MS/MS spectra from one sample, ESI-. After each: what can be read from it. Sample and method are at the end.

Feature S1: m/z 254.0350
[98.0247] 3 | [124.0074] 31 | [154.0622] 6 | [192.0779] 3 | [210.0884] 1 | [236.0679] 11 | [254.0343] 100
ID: Ion C7H12NO7S-, likely [M-H]- of C7H13NO7S; structure open. (p = 0.87). Collision energy 15.
Fragment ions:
  98.0247 C4H4NO2-
  124.0074 C2H6NO3S-
  254.0343 C7H12NO7S- (precursor)

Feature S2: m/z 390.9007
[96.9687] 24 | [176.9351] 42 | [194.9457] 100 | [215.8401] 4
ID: Reads as inorganic or metal-containing ion. (p = 0.80). Collision energy 25.

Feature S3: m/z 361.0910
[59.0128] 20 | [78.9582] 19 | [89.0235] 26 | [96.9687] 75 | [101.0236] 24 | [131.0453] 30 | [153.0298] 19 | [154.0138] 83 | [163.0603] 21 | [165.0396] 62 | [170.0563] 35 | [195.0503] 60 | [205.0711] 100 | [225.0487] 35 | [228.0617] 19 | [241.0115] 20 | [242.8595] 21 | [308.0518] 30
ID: By mass alone: 170.0563 C6H8N3O3-, 89.0235 C3H5O3-, 59.0128 C2H3O2-. Often a marker: 89.0235 (lactate); isomers are possible. Collision energy 25.

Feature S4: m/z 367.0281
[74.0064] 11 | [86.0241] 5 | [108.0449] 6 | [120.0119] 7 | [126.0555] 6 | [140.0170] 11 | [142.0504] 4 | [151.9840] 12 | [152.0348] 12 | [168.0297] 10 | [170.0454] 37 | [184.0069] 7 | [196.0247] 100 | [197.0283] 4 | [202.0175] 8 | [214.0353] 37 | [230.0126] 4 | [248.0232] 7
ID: By mass alone: 86.0241 C3H4NO2-. Ranked ion formulas (unconfirmed): C11H15N2O8S2- (score 0.22, explains 100%). Collision energy 25.

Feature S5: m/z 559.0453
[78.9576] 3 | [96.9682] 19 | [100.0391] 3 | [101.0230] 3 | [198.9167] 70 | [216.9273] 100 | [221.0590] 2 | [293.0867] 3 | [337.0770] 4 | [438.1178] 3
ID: Reads as inorganic or metal-containing ion. (p = 0.80). Collision energy 25.

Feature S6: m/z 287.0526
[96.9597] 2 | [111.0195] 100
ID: Ion C10H11N2O8-, likely [M-H]- of C10H12N2O8; structure open. (p = 0.86). Collision energy 30.
Fragment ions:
  111.0195 C4H3N2O2-

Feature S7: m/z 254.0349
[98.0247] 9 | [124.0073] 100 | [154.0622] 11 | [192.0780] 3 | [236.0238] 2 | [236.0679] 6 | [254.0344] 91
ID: Ion C7H12NO7S-, likely [M-H]- of C7H13NO7S; structure open. (p = 0.87). Collision energy 20.
Fragment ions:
  98.0247 C4H4NO2-
  124.0073 C2H6NO3S-
  254.0344 C7H12NO7S- (precursor)

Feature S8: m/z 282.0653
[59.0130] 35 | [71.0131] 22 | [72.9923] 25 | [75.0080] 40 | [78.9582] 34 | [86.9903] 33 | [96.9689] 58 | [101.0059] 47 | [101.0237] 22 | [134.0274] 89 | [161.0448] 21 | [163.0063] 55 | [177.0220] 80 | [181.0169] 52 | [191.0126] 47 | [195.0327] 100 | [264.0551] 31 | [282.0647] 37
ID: Precursor loses H2O to 264.0551. Ranked ion formulas (unconfirmed): C9H16NO7S- (score 0.51, explains 84%). Top candidate: [M-H]- of C9H17NO7S. Assuming C9H16NO7S-: main product ions: 264.0551 C9H14NO6S-, 195.0327 C6H11O5S-, 181.0169 C5H9O5S-, 177.0220 C6H9O4S-, 163.0063 C5H7O4S-, 161.0448 C6H9O5-, 134.0274 C4H8NO2S-, 101.0237 C4H5O3-, 101.0059 C4H5OS-, 86.9903 C3H3OS-, 75.0080 C2H3O3-, 72.9923 C2HO3-, 71.0131 C3H3O2-, 59.0130 C2H3O2-. Collision energy 30.

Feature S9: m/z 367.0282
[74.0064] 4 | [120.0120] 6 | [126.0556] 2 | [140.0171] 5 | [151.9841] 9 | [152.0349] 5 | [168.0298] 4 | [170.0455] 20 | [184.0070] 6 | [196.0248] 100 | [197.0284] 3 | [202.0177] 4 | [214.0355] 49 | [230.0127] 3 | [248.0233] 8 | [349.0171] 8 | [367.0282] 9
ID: Ranked ion formulas (unconfirmed): C11H15N2O8S2- (score 0.22, explains 100%). Collision energy 20.

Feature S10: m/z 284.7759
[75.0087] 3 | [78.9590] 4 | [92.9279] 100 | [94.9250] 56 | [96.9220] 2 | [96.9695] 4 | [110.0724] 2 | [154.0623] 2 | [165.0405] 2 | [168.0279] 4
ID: Reads as inorganic or metal-containing ion. (p = 0.80). Collision energy 40.

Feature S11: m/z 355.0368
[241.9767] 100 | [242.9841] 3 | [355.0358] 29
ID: Reads as inorganic or metal-containing ion. (p = 0.80). Collision energy 15.

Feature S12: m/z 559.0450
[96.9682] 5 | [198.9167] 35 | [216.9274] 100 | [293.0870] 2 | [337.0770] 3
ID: Reads as inorganic or metal-containing ion. (p = 0.80). Collision energy 20.

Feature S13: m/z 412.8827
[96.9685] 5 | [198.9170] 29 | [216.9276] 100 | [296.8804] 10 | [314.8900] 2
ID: Reads as inorganic or metal-containing ion. (p = 0.80). Collision energy 25.

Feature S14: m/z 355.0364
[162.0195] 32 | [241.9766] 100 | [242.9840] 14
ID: Reads as inorganic or metal-containing ion. (p = 0.80). Collision energy 30.

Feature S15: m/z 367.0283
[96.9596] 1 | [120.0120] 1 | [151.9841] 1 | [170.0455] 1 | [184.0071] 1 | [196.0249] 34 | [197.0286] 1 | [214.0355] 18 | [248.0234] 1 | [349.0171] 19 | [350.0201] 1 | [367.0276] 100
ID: Precursor loses H2O to 349.0171. Ranked ion formulas (unconfirmed): C11H15N2O8S2- (score 0.17, explains 95%). Collision energy 10.

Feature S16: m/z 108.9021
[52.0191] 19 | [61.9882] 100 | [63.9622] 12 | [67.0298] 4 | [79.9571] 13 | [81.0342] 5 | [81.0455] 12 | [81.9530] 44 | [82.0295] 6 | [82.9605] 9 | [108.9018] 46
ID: Unknown. Collision energy 25.

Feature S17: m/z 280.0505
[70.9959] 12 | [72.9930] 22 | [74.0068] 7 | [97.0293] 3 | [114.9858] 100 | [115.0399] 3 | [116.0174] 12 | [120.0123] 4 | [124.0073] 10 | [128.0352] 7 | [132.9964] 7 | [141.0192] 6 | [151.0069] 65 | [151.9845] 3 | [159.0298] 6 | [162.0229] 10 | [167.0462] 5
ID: Best ion formula, uncertain: C9H14NO7S-. Another ion of the same compound would help confirm this. (p = 0.73). Collision energy 25.
Fragment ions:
  70.9959 C3H3S-
  72.9930 C2HO3-
  74.0068 C2H4NS-
  114.9858 C4H3O2S-
  116.0174 C4H6NOS-
  124.0073 C2H6NO3S-
  128.0352 C5H6NO3-
  132.9964 C4H5O3S-
  141.0192 C6H5O4-
  151.0069 C4H7O4S-
  159.0298 C6H7O5-
  162.0229 C5H8NO3S-

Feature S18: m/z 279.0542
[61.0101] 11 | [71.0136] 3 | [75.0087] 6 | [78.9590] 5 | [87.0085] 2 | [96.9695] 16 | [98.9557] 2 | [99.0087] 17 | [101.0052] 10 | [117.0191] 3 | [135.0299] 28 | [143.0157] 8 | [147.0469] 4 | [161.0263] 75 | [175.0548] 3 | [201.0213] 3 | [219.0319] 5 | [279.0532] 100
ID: By mass alone: 99.0087 C4H3O3-, 75.0087 C2H3O3-. Collision energy 30.

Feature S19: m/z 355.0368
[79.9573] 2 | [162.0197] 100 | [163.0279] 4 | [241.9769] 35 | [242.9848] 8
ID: Reads as inorganic or metal-containing ion. (p = 0.80). Collision energy 40.

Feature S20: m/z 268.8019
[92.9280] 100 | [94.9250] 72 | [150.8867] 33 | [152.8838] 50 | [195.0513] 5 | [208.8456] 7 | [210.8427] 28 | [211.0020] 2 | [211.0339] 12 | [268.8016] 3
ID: Reads as inorganic or metal-containing ion. (p = 0.80). Collision energy 15.

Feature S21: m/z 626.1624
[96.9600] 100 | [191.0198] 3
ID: Ranked ion formulas (unconfirmed): C20H36NO19S- (score 0.46, explains 100%). Collision energy 20.

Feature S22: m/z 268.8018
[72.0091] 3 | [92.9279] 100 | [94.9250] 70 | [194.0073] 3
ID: Reads as inorganic or metal-containing ion. (p = 0.80). Collision energy 40.

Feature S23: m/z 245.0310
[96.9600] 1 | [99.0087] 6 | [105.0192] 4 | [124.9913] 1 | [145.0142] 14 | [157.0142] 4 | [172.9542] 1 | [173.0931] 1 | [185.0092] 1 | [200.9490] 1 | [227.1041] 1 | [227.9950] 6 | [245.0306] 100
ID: By mass alone: 105.0192 C3H5O4-, 99.0087 C4H3O3-. Collision energy 10.

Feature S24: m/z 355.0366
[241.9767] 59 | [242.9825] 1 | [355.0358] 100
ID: Reads as inorganic or metal-containing ion. (p = 0.80). Collision energy 10.

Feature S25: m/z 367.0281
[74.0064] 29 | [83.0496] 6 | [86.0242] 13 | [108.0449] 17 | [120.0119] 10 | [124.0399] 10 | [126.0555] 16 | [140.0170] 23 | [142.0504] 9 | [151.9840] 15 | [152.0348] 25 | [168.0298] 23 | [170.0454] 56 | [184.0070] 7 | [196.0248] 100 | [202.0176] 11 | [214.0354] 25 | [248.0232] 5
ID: By mass alone: 86.0242 C3H4NO2-. Ranked ion formulas (unconfirmed): C11H15N2O8S2- (score 0.20, explains 100%). Collision energy 30.

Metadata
Source given for the study: Homo sapiens
Data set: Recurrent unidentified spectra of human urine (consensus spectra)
